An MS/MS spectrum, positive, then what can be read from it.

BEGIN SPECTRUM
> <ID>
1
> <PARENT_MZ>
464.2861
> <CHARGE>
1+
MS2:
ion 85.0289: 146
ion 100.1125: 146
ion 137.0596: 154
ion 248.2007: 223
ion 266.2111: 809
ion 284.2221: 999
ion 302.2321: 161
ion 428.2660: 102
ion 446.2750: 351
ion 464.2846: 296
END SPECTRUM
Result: Best ion formula, uncertain: C22H42NO9+. Eluted at 116 s.
Fragment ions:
- 85.0289 C4H5O2+
- 100.1125 C6H14N+
- 137.0596 C8H9O2+
- 248.2007 C16H26NO+
- 266.2111 C16H28NO2+ (C6H14O7 lost)
- 284.2221 C16H30NO3+ (C6H12O6 lost)
- 302.2321 C16H32NO4+ (C6H10O5 lost)
- 428.2660 C22H38NO7+ (2 H2O lost)
- 446.2750 C22H40NO8+ (H2O lost)
- 464.2846 precursor

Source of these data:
Organism: Amelanchier arborea
MS platform: Orbitrap Fusion
Material: leaf
Setting: botanical garden, adult live plants
Project: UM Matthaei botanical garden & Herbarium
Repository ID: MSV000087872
